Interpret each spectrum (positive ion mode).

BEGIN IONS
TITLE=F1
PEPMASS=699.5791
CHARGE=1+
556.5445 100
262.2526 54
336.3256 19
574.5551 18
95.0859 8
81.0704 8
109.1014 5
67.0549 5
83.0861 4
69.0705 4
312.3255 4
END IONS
Fragments with one fitting formula: 95.0859 C7H11+, 81.0704 C6H9+. Formula: undetermined. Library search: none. Observed at 1441 s.

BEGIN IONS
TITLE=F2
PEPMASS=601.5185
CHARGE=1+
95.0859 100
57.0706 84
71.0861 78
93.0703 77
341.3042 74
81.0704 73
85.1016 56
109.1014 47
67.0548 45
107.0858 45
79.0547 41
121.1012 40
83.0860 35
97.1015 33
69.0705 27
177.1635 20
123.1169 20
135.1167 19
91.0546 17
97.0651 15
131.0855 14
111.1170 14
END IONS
Likely formula C39H70O5 ([M+H-H2O]+, ion C39H69O4+). Estimated probability 0.87. Observed at 1442 s.
Peak assignments: 57.0706 C4H9+ | 67.0548 C5H7+ | 69.0705 C5H9+ | 71.0861 C5H11+ | 79.0547 C6H7+ | 81.0704 C6H9+ | 83.0860 C6H11+ | 85.1016 C6H13+ | 91.0546 C7H7+ | 93.0703 C7H9+ | 95.0859 C7H11+ | 97.0651 C6H9O+ | 97.1015 C7H13+ | 107.0858 C8H11+ | 109.1014 C8H13+ | 111.1170 C8H15+ | 121.1012 C9H13+ | 123.1169 C9H15+ | 131.0855 C10H11+ | 135.1167 C10H15+ | 177.1635 C13H21+

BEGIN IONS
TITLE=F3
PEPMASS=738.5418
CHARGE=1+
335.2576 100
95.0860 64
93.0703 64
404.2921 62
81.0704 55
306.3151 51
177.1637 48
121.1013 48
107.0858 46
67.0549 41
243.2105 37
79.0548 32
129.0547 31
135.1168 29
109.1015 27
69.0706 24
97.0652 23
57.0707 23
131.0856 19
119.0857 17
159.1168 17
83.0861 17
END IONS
Best ion formula, uncertain: C42H77NO7P+. Estimated probability 0.81. Observed at 1445 s.
Peak assignments: 57.0707 C4H9+ | 67.0549 C5H7+ | 69.0706 C5H9+ | 79.0548 C6H7+ | 81.0704 C6H9+ | 83.0861 C6H11+ | 93.0703 C7H9+ | 95.0860 C7H11+ | 97.0652 C6H9O+ | 107.0858 C8H11+ | 109.1015 C8H13+ | 119.0857 C9H11+ | 121.1013 C9H13+ | 129.0547 C6H9O3+ | 131.0856 C10H11+ | 135.1168 C10H15+ | 159.1168 C12H15+ | 177.1637 C13H21+ | 243.2105 C18H27+ | 404.2921 C25H40O4+•

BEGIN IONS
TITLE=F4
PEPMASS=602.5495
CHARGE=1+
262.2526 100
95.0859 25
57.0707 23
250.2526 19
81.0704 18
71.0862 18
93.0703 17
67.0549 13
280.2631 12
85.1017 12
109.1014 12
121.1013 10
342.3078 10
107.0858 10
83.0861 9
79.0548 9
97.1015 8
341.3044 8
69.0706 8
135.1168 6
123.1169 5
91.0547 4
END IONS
Ion formula C39H72NO3+; adduct and structure open. Another ion of the same compound would help confirm this. Estimated probability 0.90. Observed at 1445 s.
Peak assignments: 57.0707 C4H9+ | 67.0549 C5H7+ | 69.0706 C5H9+ | 71.0862 C5H11+ | 79.0548 C6H7+ | 81.0704 C6H9+ | 83.0861 C6H11+ | 85.1017 C6H13+ | 91.0547 C7H7+ | 93.0703 C7H9+ | 95.0859 C7H11+ | 97.1015 C7H13+ | 107.0858 C8H11+ | 109.1014 C8H13+ | 121.1013 C9H13+ | 123.1169 C9H15+ | 135.1168 C10H15+

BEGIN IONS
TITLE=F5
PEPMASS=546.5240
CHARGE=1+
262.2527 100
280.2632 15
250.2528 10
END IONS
Ion formula C36H68NO2+; adduct and structure open. Observed at 1447 s.

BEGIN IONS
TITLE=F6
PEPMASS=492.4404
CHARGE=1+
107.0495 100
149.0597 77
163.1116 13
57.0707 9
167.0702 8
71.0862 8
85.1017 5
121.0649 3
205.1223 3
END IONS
[M+NH4]+ of C31H54O3; a weak lead is octadecyl 3-(3-tert-butyl-4-hydroxyphenyl)propanoate, CCCCCCCCCCCCCCCCCCOC(=O)CCc1ccc(O)c(C(C)(C)C)c1 or something close to it. Estimated probability 0.69. Observed at 1448 s.
Peak assignments: 57.0707 C4H9+ | 71.0862 C5H11+ | 85.1017 C6H13+ | 107.0495 C7H7O+ | 149.0597 C9H9O2+ | 163.1116 C11H15O+ | 167.0702 C9H11O3+
Possible structures for C31H54O3 [M+NH4]+ (probability): 69% octadecyl 3-(3-tert-butyl-4-hydroxyphenyl)propanoate, CCCCCCCCCCCCCCCCCCOC(=O)CCc1ccc(O)c(C(C)(C)C)c1 | 4% tetradecyl 3-(3,5-ditert-butyl-4-hydroxyphenyl)propanoate, CCCCCCCCCCCCCCOC(=O)CCc1cc(C(C)(C)C)c(O)c(C(C)(C)C)c1 | 27% none of these

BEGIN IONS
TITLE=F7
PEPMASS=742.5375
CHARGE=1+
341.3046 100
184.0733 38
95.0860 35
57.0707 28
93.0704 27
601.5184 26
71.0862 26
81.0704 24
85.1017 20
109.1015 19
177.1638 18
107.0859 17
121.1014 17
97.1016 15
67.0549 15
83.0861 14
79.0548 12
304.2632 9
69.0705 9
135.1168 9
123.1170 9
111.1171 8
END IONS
Ion formula C41H77NO8P+; adduct and structure open. Estimated probability 1.00. Observed at 1451 s.
Peak assignments: 57.0707 C4H9+ | 67.0549 C5H7+ | 69.0705 C5H9+ | 71.0862 C5H11+ | 79.0548 C6H7+ | 81.0704 C6H9+ | 83.0861 C6H11+ | 85.1017 C6H13+ | 93.0704 C7H9+ | 95.0860 C7H11+ | 97.1016 C7H13+ | 107.0859 C8H11+ | 109.1015 C8H13+ | 111.1171 C8H15+ | 121.1014 C9H13+ | 123.1170 C9H15+ | 135.1168 C10H15+ | 177.1638 C13H21+ | 184.0733 C5H15NO4P+

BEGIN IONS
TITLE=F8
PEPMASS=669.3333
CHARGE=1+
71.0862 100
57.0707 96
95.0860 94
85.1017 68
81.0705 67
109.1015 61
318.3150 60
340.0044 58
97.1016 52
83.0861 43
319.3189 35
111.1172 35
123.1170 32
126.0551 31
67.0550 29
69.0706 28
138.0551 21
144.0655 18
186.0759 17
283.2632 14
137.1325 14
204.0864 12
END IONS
Best ion formula, uncertain: C34H55O9P2+. This spectrum alone may not be enough to confirm it. Estimated probability 0.61. Observed at 1451 s.
Peak assignments: 57.0707 C4H9+ | 67.0550 C5H7+ | 69.0706 C5H9+ | 71.0862 C5H11+ | 81.0705 C6H9+ | 83.0861 C6H11+ | 85.1017 C6H13+ | 95.0860 C7H11+ | 97.1016 C7H13+ | 109.1015 C8H13+ | 111.1172 C8H15+ | 123.1170 C9H15+ | 137.1325 C10H17+ | 283.2632 C18H35O2+
Possible structures for C34H54O9P2 [M+H]+ (probability): 10% COP(=O)(OCC1(CO)COP(=O)(Oc2ccc(C(C)(C)C)cc2C(C)(C)C)OC1)Oc1ccc(C(C)(C)C)cc1C(C)(C)C (in silico) | 90% none of these

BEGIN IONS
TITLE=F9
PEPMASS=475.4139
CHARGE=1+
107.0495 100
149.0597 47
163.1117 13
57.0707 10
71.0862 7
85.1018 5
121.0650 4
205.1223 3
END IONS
Likely octadecyl 3-(3-tert-butyl-4-hydroxyphenyl)propanoate, CCCCCCCCCCCCCCCCCCOC(=O)CCc1ccc(O)c(C(C)(C)C)c1 or a close isomer (C31H54O3, [M+H]+). Estimated probability 0.71. Observed at 1451 s.
Peak assignments: 57.0707 C4H9+ | 71.0862 C5H11+ | 85.1018 C6H13+ | 107.0495 C7H7O+ | 149.0597 C9H9O2+ | 163.1117 C11H15O+
Possible structures for C31H54O3 [M+H]+ (probability): 71% octadecyl 3-(3-tert-butyl-4-hydroxyphenyl)propanoate, CCCCCCCCCCCCCCCCCCOC(=O)CCc1ccc(O)c(C(C)(C)C)c1 | 4% tetradecyl 3-(3,5-ditert-butyl-4-hydroxyphenyl)propanoate, CCCCCCCCCCCCCCOC(=O)CCc1cc(C(C)(C)C)c(O)c(C(C)(C)C)c1 | 25% none of these

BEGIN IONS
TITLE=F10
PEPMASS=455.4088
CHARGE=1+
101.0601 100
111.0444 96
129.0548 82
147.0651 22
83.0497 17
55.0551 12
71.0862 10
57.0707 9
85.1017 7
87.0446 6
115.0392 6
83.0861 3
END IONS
Likely formula C28H54O4 ([M+H]+, ion C28H55O4+). Estimated probability 0.99. Observed at 1451 s.
Peak assignments: 55.0551 C4H7+ | 57.0707 C4H9+ | 71.0862 C5H11+ | 83.0497 C5H7O+ | 85.1017 C6H13+ | 87.0446 C4H7O2+ | 101.0601 C5H9O2+ | 111.0444 C6H7O2+ | 115.0392 C5H7O3+ | 129.0548 C6H9O3+ | 147.0651 C6H11O4+
Possible structures for C28H54O4 [M+H]+ (probability): 28% 6-docosoxy-6-oxohexanoic acid, CCCCCCCCCCCCCCCCCCCCCCOC(=O)CCCCC(=O)O | 5% diundecyl hexanedioate, CCCCCCCCCCCOC(=O)CCCCC(=O)OCCCCCCCCCCC | 4% 1-O-octyl 6-O-tetradecyl hexanedioate, CCCCCCCCCCCCCCOC(=O)CCCCC(=O)OCCCCCCCC | 63% none of these

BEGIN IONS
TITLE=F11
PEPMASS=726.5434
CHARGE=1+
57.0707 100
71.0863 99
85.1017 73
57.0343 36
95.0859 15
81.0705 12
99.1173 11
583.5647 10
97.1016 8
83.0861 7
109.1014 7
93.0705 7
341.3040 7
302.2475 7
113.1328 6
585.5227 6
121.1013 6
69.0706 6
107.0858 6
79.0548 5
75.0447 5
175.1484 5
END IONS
Best ion formula, uncertain: C41H77NO7P+. Estimated probability 0.50. Observed at 1451 s.
Peak assignments: 57.0343 C3H5O+ | 57.0707 C4H9+ | 69.0706 C5H9+ | 71.0863 C5H11+ | 75.0447 C3H7O2+ | 79.0548 C6H7+ | 81.0705 C6H9+ | 83.0861 C6H11+ | 85.1017 C6H13+ | 93.0705 C7H9+ | 95.0859 C7H11+ | 97.1016 C7H13+ | 99.1173 C7H15+ | 107.0858 C8H11+ | 109.1014 C8H13+ | 113.1328 C8H17+ | 121.1013 C9H13+ | 175.1484 C13H19+

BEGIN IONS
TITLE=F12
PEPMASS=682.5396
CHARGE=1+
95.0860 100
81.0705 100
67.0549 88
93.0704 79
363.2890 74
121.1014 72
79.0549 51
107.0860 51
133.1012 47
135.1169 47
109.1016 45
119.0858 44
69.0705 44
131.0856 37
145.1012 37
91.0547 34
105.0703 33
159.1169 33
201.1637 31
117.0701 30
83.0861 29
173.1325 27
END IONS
Likely formula C43H68O5 ([M+NH4]+, ion C43H72NO5+). Estimated probability 0.94. Observed at 1454 s.
Peak assignments: 67.0549 C5H7+ | 69.0705 C5H9+ | 79.0549 C6H7+ | 81.0705 C6H9+ | 83.0861 C6H11+ | 91.0547 C7H7+ | 93.0704 C7H9+ | 95.0860 C7H11+ | 105.0703 C8H9+ | 107.0860 C8H11+ | 109.1016 C8H13+ | 117.0701 C9H9+ | 119.0858 C9H11+ | 121.1014 C9H13+ | 131.0856 C10H11+ | 133.1012 C10H13+ | 135.1169 C10H15+ | 145.1012 C11H13+ | 159.1169 C12H15+ | 173.1325 C13H17+ | 201.1637 C15H21+

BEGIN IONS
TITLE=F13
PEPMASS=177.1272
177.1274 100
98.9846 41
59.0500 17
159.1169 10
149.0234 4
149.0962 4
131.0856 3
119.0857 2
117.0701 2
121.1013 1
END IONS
Ion formula C12H17O+; adduct and structure open. Observed at 1454 s.

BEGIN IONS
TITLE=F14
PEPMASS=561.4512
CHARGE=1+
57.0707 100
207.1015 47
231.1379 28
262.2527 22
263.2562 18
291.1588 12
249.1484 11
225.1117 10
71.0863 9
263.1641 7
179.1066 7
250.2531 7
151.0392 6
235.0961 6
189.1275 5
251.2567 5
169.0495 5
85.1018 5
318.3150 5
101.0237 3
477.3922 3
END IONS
Likely formula C35H60O5 ([M+H]+, ion C35H61O5+). Estimated probability 0.87. Observed at 1455 s.
Peak assignments: 57.0707 C4H9+ | 71.0863 C5H11+ | 85.1018 C6H13+ | 151.0392 C8H7O3+ | 169.0495 C8H9O4+ | 179.1066 C11H15O2+ | 189.1275 C13H17O+ | 207.1015 C12H15O3+ | 231.1379 C15H19O2+ | 249.1484 C15H21O3+ | 263.1641 C16H23O3+

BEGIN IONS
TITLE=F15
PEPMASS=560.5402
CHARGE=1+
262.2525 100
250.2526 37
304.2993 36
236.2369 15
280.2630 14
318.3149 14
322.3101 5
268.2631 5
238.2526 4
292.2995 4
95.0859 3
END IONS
Ion formula C37H70NO2+; adduct and structure open. Observed at 1458 s.

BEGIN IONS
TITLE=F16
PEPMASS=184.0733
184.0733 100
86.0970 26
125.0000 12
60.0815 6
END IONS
Ion formula C5H15NO4P+; adduct and structure open. Estimated probability 1.00. Observed at 1461 s.
Peak assignments: 60.0815 C3H10N+ (loss of C2H5O4P) | 86.0970 C5H12N+ (loss of H3PO4) | 125.0000 C2H6O4P+ (loss of C3H9N) | 184.0733 precursor
Possible structures for C5H14NO4P [M]+ (probability): 49% Phosphocholine, C[N+](C)(C)CCOP(=O)([O-])O | 51% none of these

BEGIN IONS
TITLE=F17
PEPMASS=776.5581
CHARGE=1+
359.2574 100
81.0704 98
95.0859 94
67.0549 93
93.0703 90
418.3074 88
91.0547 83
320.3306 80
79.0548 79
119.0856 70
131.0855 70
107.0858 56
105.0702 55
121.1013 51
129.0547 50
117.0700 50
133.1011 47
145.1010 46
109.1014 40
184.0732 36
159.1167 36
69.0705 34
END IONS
Ion formula C45H79NO7P+; adduct and structure open. A better scan would help confirm this. Estimated probability 0.94. Observed at 1461 s.
Peak assignments: 67.0549 C5H7+ | 69.0705 C5H9+ | 79.0548 C6H7+ | 81.0704 C6H9+ | 91.0547 C7H7+ | 93.0703 C7H9+ | 95.0859 C7H11+ | 105.0702 C8H9+ | 107.0858 C8H11+ | 109.1014 C8H13+ | 117.0700 C9H9+ | 119.0856 C9H11+ | 121.1013 C9H13+ | 129.0547 C6H9O3+ | 131.0855 C10H11+ | 133.1011 C10H13+ | 145.1010 C11H13+ | 159.1167 C12H15+ | 184.0732 C5H15NO4P+

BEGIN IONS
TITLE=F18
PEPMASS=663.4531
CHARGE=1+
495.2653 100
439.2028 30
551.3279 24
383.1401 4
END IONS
[M+H]+ of C42H63O4P, probably Tris(2,4-di-tert-butylphenyl)phosphate, CC(C)(C)c1ccc(OP(=O)(Oc2ccc(C(C)(C)C)cc2C(C)(C)C)Oc2ccc(C(C)(C)C)cc2C(C)(C)C)c(C(C)(C)C)c1. Observed at 1464 s.

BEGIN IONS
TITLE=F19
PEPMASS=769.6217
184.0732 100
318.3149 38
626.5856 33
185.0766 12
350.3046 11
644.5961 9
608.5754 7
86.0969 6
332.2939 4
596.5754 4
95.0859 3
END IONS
Best ion formula, uncertain: C44H86N2O6P+. Estimated probability 0.58. Observed at 1465 s.
Peak assignments: 86.0969 C5H12N+ | 184.0732 C5H15NO4P+

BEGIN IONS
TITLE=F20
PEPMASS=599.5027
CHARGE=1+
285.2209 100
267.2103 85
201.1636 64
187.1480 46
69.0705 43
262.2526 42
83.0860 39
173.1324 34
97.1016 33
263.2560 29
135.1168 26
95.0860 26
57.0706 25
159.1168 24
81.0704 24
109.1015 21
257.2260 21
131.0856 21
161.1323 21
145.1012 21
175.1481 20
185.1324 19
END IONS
Best ion formula, uncertain: C39H67O4+. Estimated probability 0.81. Observed at 1465 s.
Peak assignments: 57.0706 C4H9+ | 69.0705 C5H9+ | 81.0704 C6H9+ | 83.0860 C6H11+ | 95.0860 C7H11+ | 97.1016 C7H13+ | 109.1015 C8H13+ | 131.0856 C10H11+ | 135.1168 C10H15+ | 145.1012 C11H13+ | 159.1168 C12H15+ | 161.1323 C12H17+ | 173.1324 C13H17+ | 175.1481 C13H19+ | 185.1324 C14H17+ | 187.1480 C14H19+ | 201.1636 C15H21+

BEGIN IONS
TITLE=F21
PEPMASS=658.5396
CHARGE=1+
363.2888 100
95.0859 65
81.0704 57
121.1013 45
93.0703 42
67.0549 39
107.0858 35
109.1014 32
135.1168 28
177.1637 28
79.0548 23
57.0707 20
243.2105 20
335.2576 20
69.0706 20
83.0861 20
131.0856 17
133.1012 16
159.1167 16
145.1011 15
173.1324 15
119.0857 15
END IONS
Ion formula C41H72NO5+; adduct and structure open. Estimated probability 1.00. Observed at 1468 s.
Peak assignments: 57.0707 C4H9+ | 67.0549 C5H7+ | 69.0706 C5H9+ | 79.0548 C6H7+ | 81.0704 C6H9+ | 83.0861 C6H11+ | 93.0703 C7H9+ | 95.0859 C7H11+ | 107.0858 C8H11+ | 109.1014 C8H13+ | 119.0857 C9H11+ | 121.1013 C9H13+ | 131.0856 C10H11+ | 133.1012 C10H13+ | 135.1168 C10H15+ | 145.1011 C11H13+ | 159.1167 C12H15+ | 173.1324 C13H17+ | 177.1637 C13H21+ | 243.2105 C18H27+

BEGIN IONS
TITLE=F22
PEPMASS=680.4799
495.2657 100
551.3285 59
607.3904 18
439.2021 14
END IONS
[M+NH4]+ of C42H63O4P; a weak lead is Tris(2,4-di-tert-butylphenyl)phosphate, CC(C)(C)c1ccc(OP(=O)(Oc2ccc(C(C)(C)C)cc2C(C)(C)C)Oc2ccc(C(C)(C)C)cc2C(C)(C)C)c(C(C)(C)C)c1 or something close to it. Estimated probability 0.63. Observed at 1468 s.
Peak assignments: 495.2657 C30H40O4P+ (loss of C12H27N) | 551.3285 C34H48O4P+ (loss of C8H19N)
Possible structures for C42H63O4P [M+NH4]+ (probability): 32% Tris(2,4-di-tert-butylphenyl)phosphate, CC(C)(C)c1ccc(OP(=O)(Oc2ccc(C(C)(C)C)cc2C(C)(C)C)Oc2ccc(C(C)(C)C)cc2C(C)(C)C)c(C(C)(C)C)c1 | 68% none of these

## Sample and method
Source given for the study: Bathymodiolus antarcticus|1684310
Acquired on: Q Exactive
Preparation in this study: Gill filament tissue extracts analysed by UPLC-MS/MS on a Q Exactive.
Material: gill filament
Study: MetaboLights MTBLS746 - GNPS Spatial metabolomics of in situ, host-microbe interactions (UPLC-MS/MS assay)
